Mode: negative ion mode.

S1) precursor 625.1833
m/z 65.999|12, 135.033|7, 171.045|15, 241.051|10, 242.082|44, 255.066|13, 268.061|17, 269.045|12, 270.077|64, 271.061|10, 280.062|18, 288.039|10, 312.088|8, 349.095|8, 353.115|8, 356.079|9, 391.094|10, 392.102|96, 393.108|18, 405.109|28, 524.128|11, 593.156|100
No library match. Tentative formulas, best first: C34H29N2O10- (96% of fragment height). Precursor loses CH4O to 593.156. Energy setting: 27.5.

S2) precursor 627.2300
m/z 59.014|93 "C2H3O2-", 71.014|20 "C3H3O2-", 73.030|6 "C3H5O2-", 85.030|6 "C4H5O2-", 89.025|6 "C3H5O3-", 101.024|8 "C4H5O3-", 113.025|5 "C5H5O3-", 122.037|5, 149.024|24 "C8H5O3-", 150.032|67 "C8H6O3-•", 161.025|6 "C9H5O3-", 165.056|99 "C9H9O3-", 176.048|8, 179.035|10 "C9H7O4-", 180.042|6, 194.059|18 "C10H10O4-•", 195.066|100 "C10H11O4-", 209.082|41 "C11H13O4-", 342.110|7, 357.134|48 "C20H21O6-", 405.156|24 "C21H25O8-", 495.247|16
Tentatively Citrusin B, COc1cc(C(O)C(CO)Oc2c(OC)cc(C=CCO)cc2OC)ccc1OC1OC(CO)C(O)C(O)C1O or a related isomer (C27H36O13, [M+CH3COO]-). Likely class: Lignan glycosides. Energy setting: 27.5.
Chance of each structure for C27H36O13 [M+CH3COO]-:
- Citrusin B, COc1cc(C(O)C(CO)Oc2c(OC)cc(C=CCO)cc2OC)ccc1OC1OC(CO)C(O)C(O)C1O, p=0.38
- none of these, p=0.62

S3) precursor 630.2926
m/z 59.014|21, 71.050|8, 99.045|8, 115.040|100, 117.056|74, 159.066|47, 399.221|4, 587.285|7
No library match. Tentative formulas, best first: C33H44NO11- (89% of fragment height). Top candidate: [M-H]- of C33H45NO11. Assuming C33H44NO11-: peaks explained: 587.285 C32H43O10-, 159.066 C7H11O4-, 117.056 C5H9O3-, 115.040 C5H7O3-, 99.045 C5H7O2-, 71.050 C4H7O-, 59.014 C2H3O2-. Energy setting: 27.5.

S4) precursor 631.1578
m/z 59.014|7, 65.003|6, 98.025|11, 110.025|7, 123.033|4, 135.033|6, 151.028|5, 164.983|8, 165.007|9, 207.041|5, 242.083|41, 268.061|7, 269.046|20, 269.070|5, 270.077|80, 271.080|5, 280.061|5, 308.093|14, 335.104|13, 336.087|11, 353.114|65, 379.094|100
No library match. Tentative formulas, best first: C32H27N2O12- (96% of fragment height). By mass alone: 110.025 C5H4NO2-, 98.025 C4H4NO2-, 59.014 C2H3O2-. Energy setting: 27.5.

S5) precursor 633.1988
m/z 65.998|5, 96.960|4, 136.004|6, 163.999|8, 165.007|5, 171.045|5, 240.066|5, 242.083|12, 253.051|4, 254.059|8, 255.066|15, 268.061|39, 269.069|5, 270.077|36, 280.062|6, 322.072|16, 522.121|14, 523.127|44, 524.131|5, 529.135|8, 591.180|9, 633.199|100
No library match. Formula: undetermined. Energy setting: 27.5.

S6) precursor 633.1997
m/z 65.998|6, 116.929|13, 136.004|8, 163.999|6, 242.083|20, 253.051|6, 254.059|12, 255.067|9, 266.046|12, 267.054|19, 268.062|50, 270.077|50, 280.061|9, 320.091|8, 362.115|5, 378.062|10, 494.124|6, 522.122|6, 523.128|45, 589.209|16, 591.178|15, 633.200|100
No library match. Tentative formulas, best first: C22H37N2O19- (91% of fragment height). Energy setting: 27.5.

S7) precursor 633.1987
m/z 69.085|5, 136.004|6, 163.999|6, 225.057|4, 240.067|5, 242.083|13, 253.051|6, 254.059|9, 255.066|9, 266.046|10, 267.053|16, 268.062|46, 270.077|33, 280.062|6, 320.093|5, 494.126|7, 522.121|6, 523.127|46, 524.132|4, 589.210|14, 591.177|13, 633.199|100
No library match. Tentative formulas, best first: C22H37N2O19- (97% of fragment height). Precursor loses CO2 to 589.210. Energy setting: 27.5.

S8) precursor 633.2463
m/z 59.014|42 "C2H3O2-", 122.025|100 "C6H4NO2-", 573.224|6 "C32H33N2O8- (loss of C2H4O2)"
C34H37N2O10-; most likely C34H38N2O10 as [M-H]-. No structure assigned. Energy setting: 27.5.
Chance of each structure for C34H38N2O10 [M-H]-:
- Scutebarbatine X, CC(=O)OC(CC1=C(O)C(=O)OC1)C1(C)C2CCC=C(C)C2(C)C(OC(=O)c2cccnc2)C(OC(=O)c2cccnc2)C1(C)O, p=0.10
- none of these, p=0.90

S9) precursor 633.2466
m/z 59.014|44 "C2H3O2-", 61.988|3, 122.025|100 "C6H4NO2-", 573.224|5 "C32H33N2O8- (loss of C2H4O2)"
C34H37N2O10-; most likely C34H38N2O10 as [M-H]-. No structure assigned. Energy setting: 27.5.
Chance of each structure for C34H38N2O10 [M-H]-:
- Scutebarbatine X, CC(=O)OC(CC1=C(O)C(=O)OC1)C1(C)C2CCC=C(C)C2(C)C(OC(=O)c2cccnc2)C(OC(=O)c2cccnc2)C1(C)O, p=0.10
- none of these, p=0.90

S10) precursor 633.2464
m/z 59.014|28 "C2H3O2-", 122.025|100 "C6H4NO2-", 135.046|4, 405.174|7, 573.225|7 "C32H33N2O8- (loss of C2H4O2)", 633.250|4 "C34H37N2O10- (precursor)"
C34H37N2O10-; most likely C34H38N2O10 as [M-H]-. No structure assigned. Energy setting: 27.5.
Chance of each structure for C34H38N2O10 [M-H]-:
- Scutebarbatine X, CC(=O)OC(CC1=C(O)C(=O)OC1)C1(C)C2CCC=C(C)C2(C)C(OC(=O)c2cccnc2)C(OC(=O)c2cccnc2)C1(C)O, p=0.10
- none of these, p=0.90

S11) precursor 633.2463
m/z 59.014|42 "C2H3O2-", 122.025|100 "C6H4NO2-", 573.224|6 "C32H33N2O8- (loss of C2H4O2)"
C34H37N2O10-; most likely C34H38N2O10 as [M-H]-. No structure assigned. Likely class: Prenol lipids. Energy setting: 27.5.
Chance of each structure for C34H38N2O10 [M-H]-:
- Scutebarbatine X, CC(=O)OC(CC1=C(O)C(=O)OC1)C1(C)C2CCC=C(C)C2(C)C(OC(=O)c2cccnc2)C(OC(=O)c2cccnc2)C1(C)O, p=0.10
- none of these, p=0.90

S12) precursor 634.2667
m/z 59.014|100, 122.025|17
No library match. Tentative formulas, best first: C35H40NO10- (91% of fragment height). Top candidate: [M-H]- of C35H41NO10. Assuming C35H40NO10-: main product ions: 122.025 C6H4NO2-, 59.014 C2H3O2-. Energy setting: 27.5.

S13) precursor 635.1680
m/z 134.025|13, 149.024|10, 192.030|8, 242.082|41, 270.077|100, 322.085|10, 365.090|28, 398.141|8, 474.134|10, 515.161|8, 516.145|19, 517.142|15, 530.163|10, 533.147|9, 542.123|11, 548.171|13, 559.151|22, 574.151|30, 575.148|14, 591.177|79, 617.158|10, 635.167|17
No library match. Formula: undetermined. Precursor loses CO2 to 591.177, C2H4O2 to 575.148. Energy setting: 27.5.

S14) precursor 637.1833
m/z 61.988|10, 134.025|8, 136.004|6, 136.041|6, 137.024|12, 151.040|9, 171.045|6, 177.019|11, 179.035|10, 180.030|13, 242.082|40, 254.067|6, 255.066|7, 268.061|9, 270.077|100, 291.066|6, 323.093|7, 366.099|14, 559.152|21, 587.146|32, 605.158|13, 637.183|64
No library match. Tentative formulas, best first: C35H29N2O10- (96% of fragment height). Precursor loses CH4O to 605.158. Energy setting: 27.5.

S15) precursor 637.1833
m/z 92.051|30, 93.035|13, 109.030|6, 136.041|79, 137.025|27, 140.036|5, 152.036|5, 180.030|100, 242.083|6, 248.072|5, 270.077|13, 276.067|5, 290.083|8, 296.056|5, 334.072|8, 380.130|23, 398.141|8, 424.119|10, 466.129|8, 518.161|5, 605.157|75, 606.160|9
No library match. Tentative formulas, best first: C35H29N2O10- (96% of fragment height). Precursor loses CH4O to 605.157. By mass alone: 109.030 C6H5O2-, 93.035 C6H5O-, 92.051 C6H6N-. Energy setting: 27.5.

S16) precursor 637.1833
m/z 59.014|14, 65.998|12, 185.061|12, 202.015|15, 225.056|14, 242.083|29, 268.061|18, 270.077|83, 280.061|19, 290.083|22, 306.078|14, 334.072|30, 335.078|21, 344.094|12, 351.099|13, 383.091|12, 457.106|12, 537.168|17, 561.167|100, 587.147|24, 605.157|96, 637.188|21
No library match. Tentative formulas, best first: C35H29N2O10- (92% of fragment height). Precursor loses CH4O to 605.157. By mass alone: 59.014 C2H3O2-. Energy setting: 27.5.

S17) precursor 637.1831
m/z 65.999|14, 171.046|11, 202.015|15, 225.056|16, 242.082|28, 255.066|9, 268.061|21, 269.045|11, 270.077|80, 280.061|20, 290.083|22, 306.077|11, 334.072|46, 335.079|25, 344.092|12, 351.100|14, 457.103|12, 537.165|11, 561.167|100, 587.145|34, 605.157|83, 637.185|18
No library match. Tentative formulas, best first: C35H29N2O10- (96% of fragment height). Precursor loses CH4O to 605.157. Energy setting: 27.5.

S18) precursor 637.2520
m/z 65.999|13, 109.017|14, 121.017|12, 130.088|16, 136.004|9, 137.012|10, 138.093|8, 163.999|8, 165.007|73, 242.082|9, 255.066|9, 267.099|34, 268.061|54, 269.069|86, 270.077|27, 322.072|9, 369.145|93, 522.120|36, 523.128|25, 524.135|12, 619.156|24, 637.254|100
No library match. Formula: undetermined. By mass alone: 138.093 C8H12NO-, 130.088 C6H12NO2-. Energy setting: 27.5.

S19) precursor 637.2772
m/z 59.014|17 "C2H3O2-", 117.056|57 "C5H9O3-", 122.025|100 "C6H4NO2-", 159.067|19 "C7H11O4-", 174.832|9, 469.949|10
Tentative composition C34H41N2O10-. Energy setting: 27.5.

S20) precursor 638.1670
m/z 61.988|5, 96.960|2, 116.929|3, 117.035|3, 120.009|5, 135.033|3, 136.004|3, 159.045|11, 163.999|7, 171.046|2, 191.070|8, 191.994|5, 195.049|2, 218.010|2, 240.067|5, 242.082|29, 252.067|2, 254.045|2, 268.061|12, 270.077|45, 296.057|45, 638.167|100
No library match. Tentative formulas, best first: C35H28NO11- (86% of fragment height); C27H32N3O13S- (97% of fragment height). Assuming C35H28NO11-: fragments: 296.057 C16H10NO5-, 270.077 C15H12NO4-, 268.061 C15H10NO4-, 254.045 C14H8NO4-, 252.067 C15H10NO3-, 242.082 C14H12NO3-, 240.067 C14H10NO3-, 171.046 C11H7O2-, 159.045 C10H7O2-, 117.035 C8H5O-. Energy setting: 27.5.

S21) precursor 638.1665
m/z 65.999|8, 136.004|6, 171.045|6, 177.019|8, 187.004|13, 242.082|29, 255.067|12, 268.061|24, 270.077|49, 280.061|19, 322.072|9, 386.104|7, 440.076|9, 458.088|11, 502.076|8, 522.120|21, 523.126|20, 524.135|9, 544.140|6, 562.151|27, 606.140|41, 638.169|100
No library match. Tentative formulas, best first: C35H28NO11- (96% of fragment height). Top candidate: [M-H]- of C35H29NO11. Assuming C35H28NO11-: assigned ions: 606.140 C34H24NO10-, 562.151 C33H24NO8-, 544.140 C33H22NO7-, 524.135 C30H22NO8-, 523.126 C27H23O11-, 522.120 C30H20NO8-, 458.088 C25H16NO8-, 386.104 C23H16NO5-, 322.072 C18H12NO5-, 280.061 C16H10NO4-, 270.077 C15H12NO4-, 268.061 C15H10NO4-, 255.067 C15H11O4-, 242.082 C14H12NO3-, 177.019 C9H5O4-, 171.045 C11H7O2-, 65.999 C3NO-. Precursor loses CH4O to 606.140. Energy setting: 27.5.

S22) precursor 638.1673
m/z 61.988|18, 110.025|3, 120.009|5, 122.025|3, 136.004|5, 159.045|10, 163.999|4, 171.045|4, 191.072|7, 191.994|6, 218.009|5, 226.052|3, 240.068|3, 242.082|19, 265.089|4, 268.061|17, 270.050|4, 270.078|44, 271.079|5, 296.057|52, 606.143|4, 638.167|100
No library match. Formula: undetermined. By mass alone: 110.025 C5H4NO2-. Energy setting: 27.5.

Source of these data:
Study organism: Scutellaria barbata
Instrument: Q Exactive
Title: Reference metabolome of Scutellaria barbata, several tissues, redundant spectra removed
